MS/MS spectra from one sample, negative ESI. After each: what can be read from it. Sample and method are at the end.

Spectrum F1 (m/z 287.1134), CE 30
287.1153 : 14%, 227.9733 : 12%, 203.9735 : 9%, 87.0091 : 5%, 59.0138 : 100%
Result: Ion formula probably C13H19O7-. Elutes at 526 s.
Peak assignments: 59.0138: C2H3O2-; 87.0091: C3H3O3-; 287.1153: C13H19O7- (precursor)

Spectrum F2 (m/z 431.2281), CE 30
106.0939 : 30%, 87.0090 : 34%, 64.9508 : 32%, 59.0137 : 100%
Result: Composition C21H35O9-; not identified further. This scan alone may not settle the call. The spectrum may be mixed. Elutes at 526 s.
Peak assignments: 59.0137: C2H3O2-; 87.0090: C3H3O3-

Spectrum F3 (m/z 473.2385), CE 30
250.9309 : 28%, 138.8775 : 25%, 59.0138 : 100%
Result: Ion formula probably C23H37O10-. Another ion of the same compound would help confirm this. The spectrum may be mixed. Elutes at 526 s.
Peak assignments: 59.0138: C2H3O2-

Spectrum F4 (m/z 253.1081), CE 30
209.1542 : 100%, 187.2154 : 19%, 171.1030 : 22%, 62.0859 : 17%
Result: Ion formula probably C13H17O5-. Possibly formed in the source. The spectrum may be mixed. Elutes at 526 s.

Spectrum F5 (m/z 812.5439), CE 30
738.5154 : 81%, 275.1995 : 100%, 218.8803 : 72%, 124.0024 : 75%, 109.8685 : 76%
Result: Ion formula probably C44H79NO10P-. Elutes at 526 s.

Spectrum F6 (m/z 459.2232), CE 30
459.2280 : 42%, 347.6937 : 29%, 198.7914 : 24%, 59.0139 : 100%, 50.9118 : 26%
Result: Ion formula probably C22H35O10-. This scan alone may not settle the call. The spectrum may be mixed. Elutes at 526 s.
Peak assignments: 59.0139: C2H3O2-; 459.2280: C22H35O10- (precursor)

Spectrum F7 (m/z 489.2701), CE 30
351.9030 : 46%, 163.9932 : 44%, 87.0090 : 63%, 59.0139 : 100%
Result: Ion formula probably C24H41O10-. This scan alone may not settle the call. The spectrum may be mixed. Elutes at 527 s.
Peak assignments: 59.0139: C2H3O2-; 87.0090: C3H3O3-

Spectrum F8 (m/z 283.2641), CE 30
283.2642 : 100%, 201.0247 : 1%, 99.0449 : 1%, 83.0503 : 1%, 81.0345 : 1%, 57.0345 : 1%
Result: Ion formula probably C18H35O2-. Possibly formed in the source. Elutes at 527 s.
Peak assignments: 57.0345: C3H5O-; 81.0345: C5H5O-; 83.0503: C5H7O-; 99.0449: C5H7O2-; 283.2642: C18H35O2- (precursor)

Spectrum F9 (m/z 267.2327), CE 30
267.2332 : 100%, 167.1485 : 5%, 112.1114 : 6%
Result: Composition C17H31O2-; not identified further. This scan alone may not settle the call. Elutes at 527 s.

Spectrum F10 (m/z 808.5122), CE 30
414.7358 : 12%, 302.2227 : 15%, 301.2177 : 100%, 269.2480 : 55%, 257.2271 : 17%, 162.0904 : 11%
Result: Probably PE 38:6, C43H74NO8P, as [M+HCOO]-. Elutes at 527 s.
Peak assignments: 257.2271: C19H29-; 269.2480: C17H33O2-; 301.2177: C20H29O2-

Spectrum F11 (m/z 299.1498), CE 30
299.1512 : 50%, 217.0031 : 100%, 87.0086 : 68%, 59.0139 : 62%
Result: Ion formula probably C15H23O6-. This scan alone may not settle the call. The spectrum may be mixed. Elutes at 527 s.
Peak assignments: 59.0139: C2H3O2-; 87.0086: C3H3O3-; 299.1512: C15H23O6- (precursor)

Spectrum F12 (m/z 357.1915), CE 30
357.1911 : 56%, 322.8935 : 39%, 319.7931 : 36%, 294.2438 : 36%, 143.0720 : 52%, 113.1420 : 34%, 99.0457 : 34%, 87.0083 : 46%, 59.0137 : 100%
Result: Ion formula probably C18H29O7-. The spectrum may be mixed. Elutes at 527 s.
Peak assignments: 59.0137: C2H3O2-; 87.0083: C3H3O3-; 99.0457: C5H7O2-; 143.0720: C7H11O3-; 357.1911: C18H29O7- (precursor)

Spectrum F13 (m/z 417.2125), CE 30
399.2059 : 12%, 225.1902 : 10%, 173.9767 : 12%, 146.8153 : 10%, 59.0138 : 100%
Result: Composition C20H33O9-; not identified further. This scan alone may not settle the call. The spectrum may be mixed. Elutes at 527 s.
Peak assignments: 59.0138: C2H3O2-

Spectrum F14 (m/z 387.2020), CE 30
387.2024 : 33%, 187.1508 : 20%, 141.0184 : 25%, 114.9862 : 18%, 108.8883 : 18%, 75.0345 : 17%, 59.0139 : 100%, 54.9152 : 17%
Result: Ion formula probably C19H31O8-. This scan alone may not settle the call. The spectrum may be mixed. Elutes at 527 s.
Peak assignments: 59.0139: C2H3O2-; 141.0184: C6H5O4-; 387.2024: C19H31O8- (precursor)

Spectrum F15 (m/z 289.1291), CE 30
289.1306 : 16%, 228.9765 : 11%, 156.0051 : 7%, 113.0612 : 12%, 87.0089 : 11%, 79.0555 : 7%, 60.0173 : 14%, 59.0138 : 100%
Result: Ion formula probably C13H21O7-. The spectrum may be mixed. Elutes at 527 s.
Peak assignments: 59.0138: C2H3O2-; 79.0555: C6H7-; 87.0089: C3H3O3-; 113.0612: C6H9O2-; 289.1306: C13H21O7- (precursor)

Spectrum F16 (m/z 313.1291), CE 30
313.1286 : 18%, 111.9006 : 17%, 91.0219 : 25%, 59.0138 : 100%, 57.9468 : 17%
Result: Ion formula probably C15H21O7-. This scan alone may not settle the call. The spectrum may be mixed. Elutes at 528 s.
Peak assignments: 59.0138: C2H3O2-; 313.1286: C15H21O7- (precursor)

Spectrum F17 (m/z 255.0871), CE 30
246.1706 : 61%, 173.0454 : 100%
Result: Composition C12H15O6-; not identified further. This scan alone may not settle the call. The spectrum may be mixed. Elutes at 528 s.
Peak assignments: 173.0454: C7H9O5-

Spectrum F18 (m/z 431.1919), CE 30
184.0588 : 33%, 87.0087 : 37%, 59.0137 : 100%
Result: Ion formula probably C20H31O10-. The spectrum may be mixed. Elutes at 528 s.
Peak assignments: 59.0137: C2H3O2-; 87.0087: C3H3O3-

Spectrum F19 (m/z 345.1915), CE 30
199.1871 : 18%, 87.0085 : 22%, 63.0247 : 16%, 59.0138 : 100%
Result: Ion formula probably C17H29O7-. The spectrum may be mixed. Elutes at 528 s.
Peak assignments: 59.0138: C2H3O2-; 63.0247: C5H3-; 87.0085: C3H3O3-

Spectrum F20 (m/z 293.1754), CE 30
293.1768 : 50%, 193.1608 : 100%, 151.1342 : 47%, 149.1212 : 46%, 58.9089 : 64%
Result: Composition C17H25O4-; not identified further. This scan alone may not settle the call. Much of the strong signal is not assigned to this ion. Elutes at 528 s.

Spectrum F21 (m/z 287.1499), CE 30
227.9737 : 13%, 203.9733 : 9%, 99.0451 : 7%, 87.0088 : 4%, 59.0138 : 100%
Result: Ion formula probably C14H23O6-. The spectrum may be mixed. Elutes at 528 s.
Peak assignments: 59.0138: C2H3O2-; 99.0451: C5H7O2-

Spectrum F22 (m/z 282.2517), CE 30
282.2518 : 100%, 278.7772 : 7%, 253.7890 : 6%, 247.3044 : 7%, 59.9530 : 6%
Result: Ion formula probably C18H33O2-. The selected precursor is its M+1 isotope peak. Elutes at 529 s.

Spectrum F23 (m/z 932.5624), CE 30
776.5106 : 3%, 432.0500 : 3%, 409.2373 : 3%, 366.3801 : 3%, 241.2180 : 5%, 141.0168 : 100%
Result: Ion formula probably C49H84NNaO12P-. Another ion of the same compound would help confirm this. Elutes at 529 s.
Peak assignments: 141.0168: C4H6NaO4-; 241.2180: C15H29O2-

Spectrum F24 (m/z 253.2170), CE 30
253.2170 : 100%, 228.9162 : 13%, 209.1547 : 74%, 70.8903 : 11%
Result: Likely formula C16H30O2 ([M-H]-, ion C16H29O2-). The spectrum may be mixed. Elutes at 529 s.
Peak assignments: 209.1547: C13H21O2-; 253.2170: C16H29O2- (precursor)

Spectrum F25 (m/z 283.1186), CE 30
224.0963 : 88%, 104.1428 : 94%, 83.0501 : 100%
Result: Composition C14H19O6-; not identified further. This scan alone may not settle the call. The spectrum may be mixed. Elutes at 529 s.

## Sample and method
Species: Caenorhabditis elegans
MS platform: Thermo Orbitrap ID-X Tribrid
Method: negative mode lipidomics, C18
Genotype: osm-8(dr170) mutant
Material: whole worms (day 1 adults)
Time: day 1 adult
Medium: NGM plates with OP50, 51 mM NaCl
This injection: sample source: C.Elegans tissue
Title: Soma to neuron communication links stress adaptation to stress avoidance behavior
